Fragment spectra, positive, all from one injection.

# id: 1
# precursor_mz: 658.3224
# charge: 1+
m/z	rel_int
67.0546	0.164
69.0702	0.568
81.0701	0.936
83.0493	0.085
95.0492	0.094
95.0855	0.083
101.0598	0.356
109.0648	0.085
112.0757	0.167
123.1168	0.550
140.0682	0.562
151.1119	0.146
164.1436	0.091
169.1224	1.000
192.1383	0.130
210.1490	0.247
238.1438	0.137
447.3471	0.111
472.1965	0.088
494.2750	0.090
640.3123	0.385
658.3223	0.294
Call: Neutral losses: H2O to 640.3123. Small ions: 169.1224 C10H17O2+, 164.1436 C11H18N+, 151.1119 C10H15O+, 123.1168 C9H15+, 112.0757 C6H10NO+, 109.0648 C7H9O+, 101.0598 C5H9O2+, 95.0855 C7H11+, 95.0492 C6H7O+, 83.0493 C5H7O+, 81.0701 C6H9+, 69.0702 C5H9+, 67.0546 C5H7+. Tentative formulas, best first: C33H49NNaO11+ (100% of fragment height). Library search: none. RT = 305 s

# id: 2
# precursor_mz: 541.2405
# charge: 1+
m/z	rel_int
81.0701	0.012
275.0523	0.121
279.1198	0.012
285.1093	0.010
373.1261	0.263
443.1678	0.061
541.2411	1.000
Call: C28H38NaO9+; most likely C28H38O9 as [M+Na]+. No structure assigned. Confidence 0.79. RT = 306 s.
Annotated peaks: 81.0701 C6H9+; 275.0523 C12H12NaO6+; 279.1198 C13H20NaO5+; 373.1261 C18H22NaO7+; 443.1678 C22H28NaO8+ (loss of C6H10O); 541.2411 C28H38NaO9+ (precursor)

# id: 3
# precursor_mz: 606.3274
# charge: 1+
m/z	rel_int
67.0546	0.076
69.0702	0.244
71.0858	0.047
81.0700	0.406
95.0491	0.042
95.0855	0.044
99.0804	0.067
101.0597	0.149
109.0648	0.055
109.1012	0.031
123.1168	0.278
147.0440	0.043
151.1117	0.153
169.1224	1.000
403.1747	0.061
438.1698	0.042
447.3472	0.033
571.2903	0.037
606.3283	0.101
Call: Tentative formulas, best first: C32H48NO10+ (97% of fragment height). If right, neutral C32H44O10, [M+NH4]+. If C32H48NO10+: assigned ions: 403.1747 C22H27O7+, 169.1224 C10H17O2+, 151.1117 C10H15O+, 147.0440 C9H7O2+, 123.1168 C9H15+, 109.0648 C7H9O+, 101.0597 C5H9O2+, 99.0804 C6H11O+, 95.0855 C7H11+, 95.0491 C6H7O+, 81.0700 C6H9+, 71.0858 C5H11+, 69.0702 C5H9+, 67.0546 C5H7+. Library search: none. RT = 308 s

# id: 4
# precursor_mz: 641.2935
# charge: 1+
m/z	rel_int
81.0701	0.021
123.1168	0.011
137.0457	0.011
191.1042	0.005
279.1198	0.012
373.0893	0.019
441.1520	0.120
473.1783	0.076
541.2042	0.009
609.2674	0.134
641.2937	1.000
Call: Neutral losses: CH4O to 609.2674. Small ions: 123.1168 C9H15+, 81.0701 C6H9+. Tentative formulas, best first: C33H46NaO11+ (94% of fragment height). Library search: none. RT = 309 s

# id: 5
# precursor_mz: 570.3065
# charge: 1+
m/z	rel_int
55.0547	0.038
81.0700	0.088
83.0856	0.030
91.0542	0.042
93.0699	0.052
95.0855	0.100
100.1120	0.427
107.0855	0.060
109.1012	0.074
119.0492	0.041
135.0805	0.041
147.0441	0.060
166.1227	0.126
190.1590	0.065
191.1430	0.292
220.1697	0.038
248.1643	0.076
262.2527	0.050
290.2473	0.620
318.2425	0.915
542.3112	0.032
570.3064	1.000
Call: Tentative composition C32H44NO8+. This scan alone may not settle the call. Confidence 0.81. RT = 309 s.
Annotated peaks: 55.0547 C4H7+; 81.0700 C6H9+; 91.0542 C7H7+; 93.0699 C7H9+; 95.0855 C7H11+; 100.1120 C6H14N+; 107.0855 C8H11+; 109.1012 C8H13+; 119.0492 C8H7O+; 135.0805 C9H11O+; 147.0441 C9H7O2+; 166.1227 C10H16NO+; 190.1590 C13H20N+; 191.1430 C13H19O+; 220.1697 C14H22NO+; 248.1643 C15H22NO2+; 262.2527 C18H32N+; 290.2473 C19H32NO+; 318.2425 C20H32NO2+; 570.3064 C32H44NO8+ (precursor)

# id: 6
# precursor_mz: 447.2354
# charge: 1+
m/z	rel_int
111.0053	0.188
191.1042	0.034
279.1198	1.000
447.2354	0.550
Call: C23H36NaO7+; most likely C23H36O7 as [M+Na]+. No structure assigned. Confidence 0.78. RT = 310 s.
Annotated peaks: 111.0053 C3H4NaO3+; 279.1198 C13H20NaO5+; 447.2354 C23H36NaO7+ (precursor)

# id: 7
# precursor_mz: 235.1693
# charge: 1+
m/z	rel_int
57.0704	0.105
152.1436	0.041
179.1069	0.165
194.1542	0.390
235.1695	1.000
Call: The ion is C15H23O2+. RT = 313 s

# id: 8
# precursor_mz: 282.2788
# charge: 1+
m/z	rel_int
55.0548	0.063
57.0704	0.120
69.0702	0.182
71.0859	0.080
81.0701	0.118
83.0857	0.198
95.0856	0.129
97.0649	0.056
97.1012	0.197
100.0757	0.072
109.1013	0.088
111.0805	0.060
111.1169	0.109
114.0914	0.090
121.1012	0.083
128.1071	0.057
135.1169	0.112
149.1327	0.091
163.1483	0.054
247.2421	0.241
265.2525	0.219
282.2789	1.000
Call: A weak lead: FA 18:1 amide, C18H35NO, [M+H]+. Confidence 0.51. RT = 340 s.
Annotated peaks: 55.0548 C4H7+; 57.0704 C4H9+; 69.0702 C5H9+; 71.0859 C5H11+; 81.0701 C6H9+; 83.0857 C6H11+; 95.0856 C7H11+; 97.0649 C6H9O+; 97.1012 C7H13+; 100.0757 C5H10NO+; 109.1013 C8H13+; 111.0805 C7H11O+; 111.1169 C8H15+; 114.0914 C6H12NO+; 121.1012 C9H13+; 128.1071 C7H14NO+; 135.1169 C10H15+; 149.1327 C11H17+; 247.2421 C18H31+ (loss of H2O + NH3); 265.2525 C18H33O+ (loss of NH3); 282.2789 C18H36NO+ (precursor)

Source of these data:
Species: Methylobacter tundripaludum
Instrument: Q-Exactive
Preparation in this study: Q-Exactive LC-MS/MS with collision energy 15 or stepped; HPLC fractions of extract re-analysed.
Run details: method: stepped collision energy
Title: Methylobacter Natural Product Discovery
Repository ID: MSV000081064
